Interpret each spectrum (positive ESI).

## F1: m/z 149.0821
56.0501 133 C3H6N+ (C4H3N3 lost)
64.9278 134
66.0344 125 C4H4N+ (C3H5N3 lost)
67.0296 821 C3H3N2+ (C4H6N2 lost)
68.0501 186 C4H6N+ (C3H3N3 lost)
80.0499 108 C5H6N+ (C2H3N3 lost)
81.0452 114 C4H5N2+ (C3H4N2 lost)
105.0701 469
107.0606 444 C6H7N2+ (CH2N2 lost)
108.0563 125 C5H6N3+ (C2H3N lost)
108.0688 168 C6H8N2+•
109.0763 160 C6H9N2+ (CN2 lost)
110.0716 168 C5H8N3+ (C2HN lost)
110.0840 157
111.0792 208
121.0763 69
122.0712 229 C6H8N3+ (HCN lost)
122.0964 108
123.9645 175
124.9679 119
147.0907 86
149.0817 999 C7H9N4+ (precursor)
ID: C7H9N4+; most likely C7H8N4 as [M+H]+. No structure assigned. Confidence 0.83. Retention time: 5.2 min.
Candidates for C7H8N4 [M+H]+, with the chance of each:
  (4,6-Dimethylpyrimidin-2-yl)cyanamide, Cc1cc(C)nc(NC#N)n1, p=6%
  5,7-dimethyl-[1,2,4]triazolo[1,5-a]pyrimidine, Cc1cc(C)n2ncnc2n1, p=5%
  (2,6-dimethylpyrimidin-4-yl)cyanamide, Cc1cc(NC#N)nc(C)n1, p=4%
  other, p=85%

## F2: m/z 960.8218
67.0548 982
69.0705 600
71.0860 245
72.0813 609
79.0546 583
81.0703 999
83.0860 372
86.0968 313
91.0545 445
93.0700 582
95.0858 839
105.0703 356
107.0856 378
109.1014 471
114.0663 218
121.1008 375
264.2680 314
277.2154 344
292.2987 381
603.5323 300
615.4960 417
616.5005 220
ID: Low-mass fragments fit 114.0663 C4H8N3O+, 109.1014 C8H13+, 107.0856 C8H11+, 105.0703 C8H9+, 95.0858 C7H11+, 93.0700 C7H9+, 91.0545 C7H7+, 86.0968 C5H12N+, 83.0860 C6H11+, 81.0703 C6H9+, 79.0546 C6H7+, 72.0813 C4H10N+, 71.0860 C5H11+, 69.0705 C5H9+, 67.0548 C5H7+. Possible markers: 91.0545 (benzyl or tropylium), 86.0968 (leucine or isoleucine immonium). No confident formula. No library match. Retention time: 5.1 min.

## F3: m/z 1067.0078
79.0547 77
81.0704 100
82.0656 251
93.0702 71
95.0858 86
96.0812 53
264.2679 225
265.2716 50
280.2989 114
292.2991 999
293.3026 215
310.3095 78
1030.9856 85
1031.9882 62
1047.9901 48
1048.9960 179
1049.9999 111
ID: Ion formula C70H132NO5+; adduct and structure open. Retention time: 5.1 min.

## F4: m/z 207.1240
73.0654 244 C4H9O+
81.0340 166 C5H5O+
83.0607 541 C4H7N2+
91.0547 135 C7H7+
93.0701 135 C7H9+
95.0606 142 C5H7N2+
97.0762 152 C5H9N2+
107.0605 145 C6H7N2+
110.0714 131 C5H8N3+ (C5H7NO lost)
115.9640 211
116.0530 326
120.0807 225 C8H10N+ (C2H5N3O lost)
122.0714 201 C6H8N3+ (C4H7NO lost)
124.0868 584 C6H10N3+ (C4H5NO lost)
137.0823 153 C6H9N4+ (C4H6O lost)
148.0867 583 C8H10N3+ (C2H5NO lost)
163.0977 219 C8H11N4+ (C2H4O lost)
164.0931 258
165.1133 999 C8H13N4+ (C2H2O lost)
166.0973 254 C8H12N3O+ (C2H3N lost)
191.1427 160
207.1258 467 C10H15N4O+ (precursor)
ID: Best ion formula, uncertain: C10H15N4O+. Confidence 0.59. Retention time: 5.2 min.

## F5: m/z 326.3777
57.0705 100 C4H9+
58.0658 46 C3H8N+
59.0497 11
67.0549 12
69.0702 22 C5H9+
70.0655 12
71.0861 20 C5H11+
72.0812 60 C4H10N+
81.0703 19
85.1016 18 C6H13+
91.0543 14
93.0702 16
95.0497 12
95.0857 19
97.1014 11 C7H13+
109.1015 13
184.2062 13 C12H26N+
186.2213 145 C12H28N+
187.2255 14
283.2618 17
293.2104 48
326.3772 999 C22H48N+ (precursor)
ID: [M]+ of C22H48N; probably Didecyl-dimethylammonium, CCCCCCCCCC[N+](C)(C)CCCCCCCCCC or a near isomer. Likely class: Organonitrogen compounds. This scan alone may not settle the call. Confidence 0.83. Retention time: 5.1 min.
Candidates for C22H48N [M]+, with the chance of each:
  Didecyl-dimethylammonium, CCCCCCCCCC[N+](C)(C)CCCCCCCCCC, p=83%
  other, p=17%

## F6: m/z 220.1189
67.0547 130 C5H7+
70.0658 189 C4H8N+
79.0548 127 C6H7+
84.0810 225 C5H10N+
90.0553 249
95.0607 188 C5H7N2+
104.1073 373
105.0703 167
109.0762 136 C6H9N2+
110.0715 166 C5H8N3+
120.0808 168 C8H10N+
136.0872 243 C7H10N3+ (C3H4N2O lost)
137.0822 319 C6H9N4+ (C4H5NO lost)
161.0816 124 C8H9N4+ (C2H5NO lost)
174.1276 269
178.1085 160 C8H12N5+ (C2H2O lost)
179.0929 344 C8H11N4O+ (C2H3N lost)
200.1277 999
201.1307 210
202.1077 133
218.1391 299
220.1168 184
ID: Ion formula C10H14N5O+; adduct and structure open. This ion alone may not settle the call. Confidence 0.92. Retention time: 5.2 min.

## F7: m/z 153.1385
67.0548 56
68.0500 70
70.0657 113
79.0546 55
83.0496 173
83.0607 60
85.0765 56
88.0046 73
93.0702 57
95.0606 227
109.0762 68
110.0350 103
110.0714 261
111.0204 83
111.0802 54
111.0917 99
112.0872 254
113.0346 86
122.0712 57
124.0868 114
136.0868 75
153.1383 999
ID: Ion formula C9H17N2+; adduct and structure open. This scan alone may not settle the call. Retention time: 5.2 min.

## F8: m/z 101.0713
56.0502 127 C3H6N+ (CH3NO lost)
58.0294 54 C2H4NO+ (C2H5N lost)
58.0658 47 C3H8N+ (HNCO lost)
59.0610 999 C2H7N2+ (C2H2O lost)
60.0450 123 C2H6NO+ (C2H3N lost)
82.0655 49
85.0288 90
99.0556 89
101.0712 57 C4H9N2O+ (precursor)
ID: C4H9N2O+; most likely C4H8N2O as [M+H]+. No structure assigned. Confidence 0.82. Retention time: 5.1 min.

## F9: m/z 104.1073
55.0185 12
56.0502 37 C3H6N+ (C2H8O lost)
57.0705 10 C4H9+ (CH5NO lost)
58.0658 231 C3H8N+ (C2H6O lost)
59.0610 70
59.0736 11
60.0451 74 C2H6NO+ (C3H8 lost)
60.0814 218 C3H10N+ (C2H4O lost)
61.0112 9
64.0189 48
74.0605 9 C3H8NO+ (C2H6 lost)
74.0969 13 C4H12N+ (CH2O lost)
79.0547 46
85.0288 34
86.0604 29
86.0968 30 C5H12N+ (H2O lost)
87.0444 36
95.0493 16
102.0552 21
102.0916 61
102.1280 78
104.1072 999 C5H14NO+ (precursor)
ID: Best ion formula, uncertain: C5H14NO+. Confidence 0.83. Retention time: 5.2 min.

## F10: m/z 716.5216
55.0549 108 C4H7+
57.0705 270 C4H9+
67.0548 402 C5H7+
69.0704 138 C5H9+
71.0861 183 C5H11+
79.0546 112 C6H7+
81.0703 396 C6H9+
83.0860 100 C6H11+
85.1015 101 C6H13+
91.0547 54 C7H7+
93.0702 112 C7H9+
95.0858 335 C7H11+
97.1013 62 C7H13+
107.0859 62 C8H11+
109.1013 129 C8H13+
123.1167 52 C9H15+
184.0733 76 C5H15NO4P+
292.2993 49
306.2782 42
575.5021 999
576.5060 385
577.5146 143
ID: Ion formula C39H75NO8P+; adduct and structure open. Likely class: Glycerophospholipids. Confidence 1.00. Retention time: 5.1 min.

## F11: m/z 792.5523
57.0705 322 C4H9+
67.0548 385 C5H7+
69.0704 118 C5H9+
71.0861 221 C5H11+
79.0547 319 C6H7+
81.0703 302 C6H9+
83.0858 87 C6H11+
85.1015 113 C6H13+
86.0968 140 C5H12N+
91.0545 490 C7H7+
93.0702 191 C7H9+
95.0858 286 C7H11+
105.0701 199 C8H9+
109.1014 102 C8H13+
117.0699 152 C9H9+
119.0855 97 C9H11+
124.9998 93 C2H6O4P+
131.0854 135 C10H11+
184.0731 418 C5H15NO4P+
651.5328 999
652.5364 441
653.5432 132
ID: Ion formula C45H79NO8P+; adduct and structure open. Likely class: Glycerophospholipids. Confidence 0.99. Retention time: 5.2 min.

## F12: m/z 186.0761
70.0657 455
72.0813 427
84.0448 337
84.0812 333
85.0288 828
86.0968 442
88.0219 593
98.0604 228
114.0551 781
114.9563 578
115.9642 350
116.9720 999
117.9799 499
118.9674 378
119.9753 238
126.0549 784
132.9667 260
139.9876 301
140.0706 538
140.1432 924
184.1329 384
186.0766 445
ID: Ion formula C8H12NO4+; adduct and structure open. This scan alone may not settle the call. Retention time: 5.1 min.

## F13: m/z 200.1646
66.0344 199 C4H4N+
69.0704 347 C5H9+
70.0657 249 C4H8N+
71.0861 247 C5H11+
74.0969 533 C4H12N+
81.0339 192 C5H5O+
84.0810 254 C5H10N+
86.0968 750 C5H12N+
88.0398 193 C3H6NO2+
91.0545 205 C7H7+
98.0966 224 C6H12N+
100.0760 170 C5H10NO+
118.0401 216
120.0558 290
154.1588 922 C10H20N+ (CH2O2 lost)
159.0666 191
160.0742 225
161.0820 999
179.0923 172
182.1175 320
184.1328 180 C10H18NO2+ (CH4 lost)
200.1643 822 C11H22NO2+ (precursor)
ID: C11H22NO2+; most likely C11H21NO2 as [M+H]+. No structure assigned. Confidence 0.77. Retention time: 5.1 min.

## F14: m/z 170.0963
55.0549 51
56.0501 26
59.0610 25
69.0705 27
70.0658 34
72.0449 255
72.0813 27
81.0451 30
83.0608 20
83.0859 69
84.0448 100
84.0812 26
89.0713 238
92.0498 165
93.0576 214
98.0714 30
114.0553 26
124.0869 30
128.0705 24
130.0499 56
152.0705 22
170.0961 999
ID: Ion formula C12H12N+; adduct and structure open. Retention time: 5.1 min.

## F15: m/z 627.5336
55.0549 244 C4H7+
57.0706 680 C4H9+
67.0548 691 C5H7+
69.0704 262 C5H9+
71.0861 444 C5H11+
79.0547 508 C6H7+
81.0703 675 C6H9+
83.0859 205 C6H11+
85.1015 235 C6H13+
91.0546 756 C7H7+
93.0702 368 C7H9+
95.0858 622 C7H11+
105.0700 394 C8H9+
107.0857 160 C8H11+
109.1013 232 C8H13+
117.0699 157 C9H9+
119.0855 335 C9H11+
133.1012 170 C10H13+
203.1791 174 C15H23+
341.3041 999
342.3071 191
627.5330 639 C41H71O4+ (precursor)
ID: Best ion formula, uncertain: C41H71O4+. Confidence 0.51. Retention time: 5.2 min.

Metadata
Instrument: Q Exactive Plus
Method: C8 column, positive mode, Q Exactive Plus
Run type: pooled QC
Data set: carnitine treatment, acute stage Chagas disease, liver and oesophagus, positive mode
